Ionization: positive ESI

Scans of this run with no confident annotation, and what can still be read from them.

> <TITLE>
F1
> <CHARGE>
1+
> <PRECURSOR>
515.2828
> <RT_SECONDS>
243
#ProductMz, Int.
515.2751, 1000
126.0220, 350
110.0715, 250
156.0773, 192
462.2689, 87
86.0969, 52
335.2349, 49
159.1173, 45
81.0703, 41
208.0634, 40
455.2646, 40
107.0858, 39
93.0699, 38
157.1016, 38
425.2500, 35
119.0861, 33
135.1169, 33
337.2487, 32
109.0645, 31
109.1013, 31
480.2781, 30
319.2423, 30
Fragments with one fitting formula: 159.1173 C12H15+, 157.1016 C12H13+, 135.1169 C10H15+, 119.0861 C9H11+, 109.1013 C8H13+, 107.0858 C8H11+, 93.0699 C7H9+, 86.0969 C5H12N+, 81.0703 C6H9+. Commonly read as 86.0969 (leucine or isoleucine immonium), though other structures fit.

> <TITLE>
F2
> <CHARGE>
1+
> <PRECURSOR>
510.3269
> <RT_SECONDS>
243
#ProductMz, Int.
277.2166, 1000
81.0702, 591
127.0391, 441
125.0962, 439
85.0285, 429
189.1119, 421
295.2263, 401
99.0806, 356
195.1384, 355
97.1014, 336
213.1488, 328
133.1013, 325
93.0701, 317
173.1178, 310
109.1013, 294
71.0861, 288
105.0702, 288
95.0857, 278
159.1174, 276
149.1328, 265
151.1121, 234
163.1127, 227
Ion C24H48NO10+, likely [M+NH4]+ of C24H44O10; structure open.
Annotated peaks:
71.0861 = C5H11+
81.0702 = C6H9+
85.0285 = C4H5O2+
93.0701 = C7H9+
95.0857 = C7H11+
97.1014 = C7H13+
99.0806 = C6H11O+
105.0702 = C8H9+
109.1013 = C8H13+
125.0962 = C8H13O+
127.0391 = C6H7O3+
133.1013 = C10H13+
149.1328 = C11H17+
151.1121 = C10H15O+
159.1174 = C12H15+
163.1127 = C11H15O+
173.1178 = C9H17O3+
189.1119 = C9H17O4+
195.1384 = C12H19O2+
213.1488 = C12H21O3+
277.2166 = C18H29O2+

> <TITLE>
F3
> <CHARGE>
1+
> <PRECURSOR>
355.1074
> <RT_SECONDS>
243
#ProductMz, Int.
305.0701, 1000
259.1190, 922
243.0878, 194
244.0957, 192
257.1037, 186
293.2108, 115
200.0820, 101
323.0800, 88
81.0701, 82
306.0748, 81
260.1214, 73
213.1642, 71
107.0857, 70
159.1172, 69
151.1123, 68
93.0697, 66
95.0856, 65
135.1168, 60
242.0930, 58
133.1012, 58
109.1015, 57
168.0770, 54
Ion C14H19N4O5S+, likely [M+H]+ of C14H18N4O5S; structure open.
Annotated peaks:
81.0701 = C6H9+
93.0697 = C7H9+
95.0856 = C7H11+
107.0857 = C8H11+
109.1015 = C8H13+
133.1012 = C10H13+
135.1168 = C10H15+
151.1123 = C10H15O+
159.1172 = C12H15+
168.0770 = C7H10N3O2+
200.0820 = C11H10N3O+
242.0930 = C13H12N3O2+
243.0878 = C12H11N4O2+
244.0957 = C12H12N4O2+•
257.1037 = C13H13N4O2+ (CH6O3S lost)
259.1190 = C13H15N4O2+ (CH4O3S lost)
305.0701 = C13H13N4O3S+ (CH6O2 lost)
323.0800 = C13H15N4O4S+ (CH4O lost)

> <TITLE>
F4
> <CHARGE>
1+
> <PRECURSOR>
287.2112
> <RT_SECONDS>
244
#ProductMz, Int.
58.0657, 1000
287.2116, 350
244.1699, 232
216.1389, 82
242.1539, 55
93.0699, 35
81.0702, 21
Tentative formulas, best first: C18H27N2O+ 0.55. If right, neutral C18H26N2O, [M+H]+. Assuming C18H27N2O+: main product ions: 244.1699 C16H22NO+, 242.1539 C16H20NO+, 216.1389 C14H18NO+, 58.0657 C3H8N+.

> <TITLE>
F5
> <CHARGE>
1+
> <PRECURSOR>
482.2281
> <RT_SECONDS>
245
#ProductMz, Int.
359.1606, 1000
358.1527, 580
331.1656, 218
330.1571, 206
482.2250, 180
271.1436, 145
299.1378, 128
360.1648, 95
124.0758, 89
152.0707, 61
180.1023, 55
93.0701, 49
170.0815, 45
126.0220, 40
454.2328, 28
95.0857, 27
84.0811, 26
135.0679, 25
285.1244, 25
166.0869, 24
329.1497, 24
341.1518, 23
Ion C26H32N3O6+, likely [M+H]+ of C26H31N3O6; structure open. Class: Tetrapyrroles and derivatives.
Annotated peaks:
93.0701 = C7H9+
124.0758 = C7H10NO+
152.0707 = C8H10NO2+
170.0815 = C8H12NO3+
180.1023 = C10H14NO2+
271.1436 = C16H19N2O2+
299.1378 = C17H19N2O3+
330.1571 = C18H22N2O4+•
331.1656 = C18H23N2O4+
358.1527 = C19H22N2O5+•
359.1606 = C19H23N2O5+
482.2250 = C26H32N3O6+ precursor

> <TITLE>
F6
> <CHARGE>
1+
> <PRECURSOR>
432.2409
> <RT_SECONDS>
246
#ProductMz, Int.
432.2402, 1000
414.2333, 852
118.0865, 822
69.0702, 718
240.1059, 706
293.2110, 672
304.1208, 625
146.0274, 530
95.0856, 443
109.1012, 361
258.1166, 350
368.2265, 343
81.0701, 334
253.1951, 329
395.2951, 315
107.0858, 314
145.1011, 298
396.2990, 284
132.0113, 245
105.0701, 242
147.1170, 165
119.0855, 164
Best ion formula, uncertain: C21H38NO6S+. This scan alone may not settle the call.
Annotated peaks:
69.0702 = C5H9+
81.0701 = C6H9+
95.0856 = C7H11+
105.0701 = C8H9+
107.0858 = C8H11+
109.1012 = C8H13+
118.0865 = C5H12NO2+
119.0855 = C9H11+
132.0113 = C4H6NO2S+
145.1011 = C11H13+
146.0274 = C5H8NO2S+
147.1170 = C11H15+
240.1059 = C12H18NO2S+
253.1951 = C19H25+
258.1166 = C12H20NO3S+
293.2110 = C18H29O3+
304.1208 = C13H22NO5S+
368.2265 = C20H34NO3S+ (CH2O2 + H2O lost)
414.2333 = C21H36NO5S+ (H2O lost)
432.2402 = C21H38NO6S+ precursor

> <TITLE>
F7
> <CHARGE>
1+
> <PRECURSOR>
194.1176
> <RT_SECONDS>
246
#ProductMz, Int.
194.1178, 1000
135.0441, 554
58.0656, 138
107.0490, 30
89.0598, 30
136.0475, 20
Tentatively (4-carboxyphenyl)methyl-trimethylazanium, C[N+](C)(C)Cc1ccc(C(=O)O)cc1 (C11H16NO2, [M]+).
Annotated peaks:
58.0656 = C3H8N+
107.0490 = C7H7O+ (C4H9NO lost)
135.0441 = C8H7O2+ (C3H9N lost)
194.1178 = C11H16NO2+ precursor
Possible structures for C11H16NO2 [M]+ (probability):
(4-carboxyphenyl)methyl-trimethylazanium, C[N+](C)(C)Cc1ccc(C(=O)O)cc1 (0.58)
(3-carboxyphenyl)methyl-trimethylazanium, C[N+](C)(C)Cc1cccc(C(=O)O)c1 (0.06)
other (0.36)

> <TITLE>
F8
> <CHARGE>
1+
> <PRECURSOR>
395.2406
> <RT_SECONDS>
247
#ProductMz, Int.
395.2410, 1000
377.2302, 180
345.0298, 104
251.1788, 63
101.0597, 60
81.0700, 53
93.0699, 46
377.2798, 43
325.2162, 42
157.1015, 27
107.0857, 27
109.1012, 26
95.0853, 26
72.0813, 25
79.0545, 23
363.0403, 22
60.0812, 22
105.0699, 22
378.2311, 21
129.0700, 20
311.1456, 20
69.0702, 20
Best ion formula, uncertain: C20H36NaO6+.
Annotated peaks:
69.0702 = C5H9+
79.0545 = C6H7+
81.0700 = C6H9+
93.0699 = C7H9+
95.0853 = C7H11+
101.0597 = C5H9O2+
105.0699 = C8H9+
107.0857 = C8H11+
109.1012 = C8H13+
129.0700 = C10H9+
157.1015 = C12H13+
251.1788 = C19H23+
311.1456 = C14H24NaO6+ (C6H12 lost)
377.2302 = C20H34NaO5+ (H2O lost)
395.2410 = C20H36NaO6+ precursor

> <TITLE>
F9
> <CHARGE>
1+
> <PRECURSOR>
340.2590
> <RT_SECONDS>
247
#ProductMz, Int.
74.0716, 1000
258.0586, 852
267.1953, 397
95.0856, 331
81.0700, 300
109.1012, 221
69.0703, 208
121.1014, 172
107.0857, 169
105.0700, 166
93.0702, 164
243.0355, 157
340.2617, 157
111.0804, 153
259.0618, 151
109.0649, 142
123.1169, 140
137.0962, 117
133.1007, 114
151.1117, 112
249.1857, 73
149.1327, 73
Fragments with one fitting formula: 149.1327 C11H17+, 137.0962 C9H13O+, 133.1007 C10H13+, 123.1169 C9H15+, 121.1014 C9H13+, 109.1012 C8H13+, 109.0649 C7H9O+, 107.0857 C8H11+, 105.0700 C8H9+, 95.0856 C7H11+, 93.0702 C7H9+, 81.0700 C6H9+, 74.0716 C2H8N3+, 69.0703 C5H9+.

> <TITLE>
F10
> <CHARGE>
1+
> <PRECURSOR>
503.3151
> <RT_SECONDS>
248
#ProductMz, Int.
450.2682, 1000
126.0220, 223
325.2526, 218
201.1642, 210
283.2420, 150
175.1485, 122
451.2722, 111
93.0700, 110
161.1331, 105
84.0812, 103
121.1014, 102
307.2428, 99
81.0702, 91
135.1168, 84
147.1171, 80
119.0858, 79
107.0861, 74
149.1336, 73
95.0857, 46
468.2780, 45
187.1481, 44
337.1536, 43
Tentatively CC(CC(=O)NCCS(=O)(=O)O)C1CCC2C3C(O)CC4CC(O)CCC4(C)C3CCC12C (C25H43NO6S, [M+NH4]+). Class: Steroids and steroid derivatives.
Annotated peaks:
81.0702 = C6H9+
84.0812 = C5H10N+
93.0700 = C7H9+
95.0857 = C7H11+
107.0861 = C8H11+
119.0858 = C9H11+
121.1014 = C9H13+
126.0220 = C2H8NO3S+
135.1168 = C10H15+
147.1171 = C11H15+
149.1336 = C11H17+
161.1331 = C12H17+
175.1485 = C13H19+
187.1481 = C14H19+
201.1642 = C15H21+
325.2526 = C23H33O+
450.2682 = C25H40NO4S+ (2 H2O + NH3 lost)
468.2780 = C25H42NO5S+ (H2O + NH3 lost)
Possible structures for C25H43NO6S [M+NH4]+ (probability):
CC(CC(=O)NCCS(=O)(=O)O)C1CCC2C3C(O)CC4CC(O)CCC4(C)C3CCC12C (0.60)
CC(CC(=O)NCCS(=O)(=O)O)C1CCC2C1C(C)CC1C2C(O)CC2CC(O)CCC21C (0.08)
other (0.32)

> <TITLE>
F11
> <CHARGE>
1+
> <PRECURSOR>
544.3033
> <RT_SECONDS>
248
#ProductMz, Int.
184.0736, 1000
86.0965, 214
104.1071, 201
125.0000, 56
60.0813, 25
Fragments with one fitting formula: 104.1071 C5H14NO+, 86.0965 C5H12N+. Commonly read as 104.1071 (choline), though other structures fit. Tentative formulas, best first: C32H43NNaO5+ 0.10.

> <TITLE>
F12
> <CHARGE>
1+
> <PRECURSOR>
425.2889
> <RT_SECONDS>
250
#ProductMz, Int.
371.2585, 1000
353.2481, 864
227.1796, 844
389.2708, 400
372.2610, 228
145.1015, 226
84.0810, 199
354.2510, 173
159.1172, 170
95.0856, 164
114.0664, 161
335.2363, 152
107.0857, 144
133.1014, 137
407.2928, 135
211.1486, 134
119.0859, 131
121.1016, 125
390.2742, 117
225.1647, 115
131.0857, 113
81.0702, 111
Losses from the precursor: 3 H2O to 371.2585. Fragments with one fitting formula: 159.1172 C12H15+, 145.1015 C11H13+, 133.1014 C10H13+, 131.0857 C10H11+, 121.1016 C9H13+, 119.0859 C9H11+, 114.0664 C4H8N3O+, 107.0857 C8H11+, 95.0856 C7H11+, 84.0810 C5H10N+, 81.0702 C6H9+. Commonly read as 84.0810 (lysine or pipecolate immonium), though other structures fit.

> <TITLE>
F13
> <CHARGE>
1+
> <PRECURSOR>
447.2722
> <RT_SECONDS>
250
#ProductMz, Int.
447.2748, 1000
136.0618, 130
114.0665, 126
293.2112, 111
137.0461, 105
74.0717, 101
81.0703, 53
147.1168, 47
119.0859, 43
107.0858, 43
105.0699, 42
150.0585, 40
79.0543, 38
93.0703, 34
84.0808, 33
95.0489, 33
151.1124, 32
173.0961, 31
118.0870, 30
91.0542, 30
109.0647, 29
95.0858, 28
Fragments with one fitting formula: 151.1124 C10H15O+, 147.1168 C11H15+, 119.0859 C9H11+, 118.0870 C5H12NO2+, 107.0858 C8H11+, 105.0699 C8H9+, 95.0858 C7H11+, 93.0703 C7H9+, 91.0542 C7H7+, 84.0808 C5H10N+, 81.0703 C6H9+, 79.0543 C6H7+, 74.0717 C2H8N3+. Commonly read as 91.0542 (benzyl or tropylium), 84.0808 (lysine or pipecolate immonium), though other structures fit.

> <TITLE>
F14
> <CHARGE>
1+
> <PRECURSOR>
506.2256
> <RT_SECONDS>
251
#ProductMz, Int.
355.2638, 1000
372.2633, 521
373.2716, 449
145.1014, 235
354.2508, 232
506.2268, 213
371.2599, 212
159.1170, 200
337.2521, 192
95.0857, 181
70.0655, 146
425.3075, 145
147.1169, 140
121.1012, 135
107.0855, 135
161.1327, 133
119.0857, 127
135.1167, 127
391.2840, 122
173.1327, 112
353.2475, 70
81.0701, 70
Best ion formula, uncertain: C26H33N3NaO6+. This scan alone may not settle the call.

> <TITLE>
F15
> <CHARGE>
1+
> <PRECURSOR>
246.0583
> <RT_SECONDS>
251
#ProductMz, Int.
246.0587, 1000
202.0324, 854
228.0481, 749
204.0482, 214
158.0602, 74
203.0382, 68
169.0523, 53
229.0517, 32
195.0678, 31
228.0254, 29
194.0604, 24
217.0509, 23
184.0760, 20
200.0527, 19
Ion C13H12NO2S+, likely [M+H]+ of C13H11NO2S; structure open.
Annotated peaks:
158.0602 = C10H8NO+ (C3H4OS lost)
202.0324 = C11H8NOS+ (C2H4O lost)
204.0482 = C11H10NOS+ (C2H2O lost)
228.0481 = C13H10NOS+ (H2O lost)
246.0587 = C13H12NO2S+ precursor

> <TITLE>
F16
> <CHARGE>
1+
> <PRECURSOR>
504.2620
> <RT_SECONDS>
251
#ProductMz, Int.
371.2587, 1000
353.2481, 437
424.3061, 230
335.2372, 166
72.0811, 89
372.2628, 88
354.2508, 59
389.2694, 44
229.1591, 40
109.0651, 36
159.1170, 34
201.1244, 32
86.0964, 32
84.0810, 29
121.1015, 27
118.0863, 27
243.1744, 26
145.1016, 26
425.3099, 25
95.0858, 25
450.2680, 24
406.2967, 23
Best ion formula, uncertain: C24H42NO8S+.

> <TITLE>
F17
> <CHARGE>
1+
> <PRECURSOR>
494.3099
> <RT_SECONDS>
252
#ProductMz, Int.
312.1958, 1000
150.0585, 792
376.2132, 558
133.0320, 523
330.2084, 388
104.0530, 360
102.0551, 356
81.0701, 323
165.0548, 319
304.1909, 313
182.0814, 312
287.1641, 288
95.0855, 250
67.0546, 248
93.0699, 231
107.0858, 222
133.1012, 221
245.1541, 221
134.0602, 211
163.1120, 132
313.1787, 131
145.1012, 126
Best ion formula, uncertain: C27H44NO7+. This scan alone may not settle the call.
Annotated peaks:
67.0546 = C5H7+
81.0701 = C6H9+
93.0699 = C7H9+
95.0855 = C7H11+
102.0551 = C4H8NO2+
107.0858 = C8H11+
133.1012 = C10H13+
134.0602 = C8H8NO+
145.1012 = C11H13+
163.1120 = C11H15O+
165.0548 = C9H9O3+
182.0814 = C9H12NO3+
245.1541 = C16H21O2+
287.1641 = C18H23O3+
304.1909 = C18H26NO3+
376.2132 = C21H30NO5+

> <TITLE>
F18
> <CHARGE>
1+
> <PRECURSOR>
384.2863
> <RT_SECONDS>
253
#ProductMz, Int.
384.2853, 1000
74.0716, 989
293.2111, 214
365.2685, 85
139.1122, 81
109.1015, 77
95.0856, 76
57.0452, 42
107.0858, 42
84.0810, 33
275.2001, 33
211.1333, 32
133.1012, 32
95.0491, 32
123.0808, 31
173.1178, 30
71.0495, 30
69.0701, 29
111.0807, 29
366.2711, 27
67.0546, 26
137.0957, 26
Best ion formula, uncertain: C20H38N3O4+.
Annotated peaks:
57.0452 = C2H5N2+
95.0856 = C7H11+
107.0858 = C8H11+
109.1015 = C8H13+
139.1122 = C9H15O+
293.2111 = C18H29O3+ (C2H9N3O lost)
384.2853 = C20H38N3O4+ precursor

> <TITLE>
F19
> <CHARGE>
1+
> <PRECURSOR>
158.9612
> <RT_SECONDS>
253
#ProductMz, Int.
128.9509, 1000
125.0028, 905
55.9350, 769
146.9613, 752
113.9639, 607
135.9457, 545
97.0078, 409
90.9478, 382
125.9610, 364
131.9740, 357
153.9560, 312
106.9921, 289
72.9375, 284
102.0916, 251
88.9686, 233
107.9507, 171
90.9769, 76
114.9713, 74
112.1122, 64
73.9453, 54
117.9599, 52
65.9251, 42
Likely inorganic or metal-containing ion.

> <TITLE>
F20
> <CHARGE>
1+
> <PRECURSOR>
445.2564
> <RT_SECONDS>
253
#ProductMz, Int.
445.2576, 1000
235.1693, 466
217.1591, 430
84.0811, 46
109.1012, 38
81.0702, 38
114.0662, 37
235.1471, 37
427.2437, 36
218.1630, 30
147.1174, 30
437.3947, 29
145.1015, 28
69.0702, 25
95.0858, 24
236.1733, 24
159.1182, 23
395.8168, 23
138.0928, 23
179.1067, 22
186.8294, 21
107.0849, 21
Best ion formula, uncertain: C24H38NaO6+. This scan alone may not settle the call.
Annotated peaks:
69.0702 = C5H9+
81.0702 = C6H9+
95.0858 = C7H11+
107.0849 = C8H11+
109.1012 = C8H13+
145.1015 = C11H13+
147.1174 = C11H15+
179.1067 = C11H15O2+
217.1591 = C15H21O+
235.1693 = C15H23O2+
427.2437 = C24H36NaO5+ (H2O lost)
445.2576 = C24H38NaO6+ precursor

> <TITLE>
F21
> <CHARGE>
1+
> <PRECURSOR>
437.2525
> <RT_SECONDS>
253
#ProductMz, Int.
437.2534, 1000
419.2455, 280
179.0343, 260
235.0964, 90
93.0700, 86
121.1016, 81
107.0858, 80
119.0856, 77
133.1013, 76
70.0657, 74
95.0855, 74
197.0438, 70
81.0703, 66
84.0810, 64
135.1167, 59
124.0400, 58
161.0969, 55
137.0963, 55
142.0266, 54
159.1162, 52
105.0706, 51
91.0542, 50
Fragments with one fitting formula: 159.1162 C12H15+, 137.0963 C9H13O+, 135.1167 C10H15+, 133.1013 C10H13+, 124.0400 C6H6NO2+, 121.1016 C9H13+, 119.0856 C9H11+, 107.0858 C8H11+, 105.0706 C8H9+, 95.0855 C7H11+, 93.0700 C7H9+, 91.0542 C7H7+, 84.0810 C5H10N+, 81.0703 C6H9+, 70.0657 C4H8N+. Commonly read as 91.0542 (benzyl or tropylium), 84.0810 (lysine or pipecolate immonium), 70.0657 (proline immonium), though other structures fit.

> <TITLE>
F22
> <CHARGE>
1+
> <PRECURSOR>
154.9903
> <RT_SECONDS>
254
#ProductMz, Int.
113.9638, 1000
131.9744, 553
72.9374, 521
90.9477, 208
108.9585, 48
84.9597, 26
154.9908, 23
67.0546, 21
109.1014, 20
Likely inorganic or metal-containing ion.
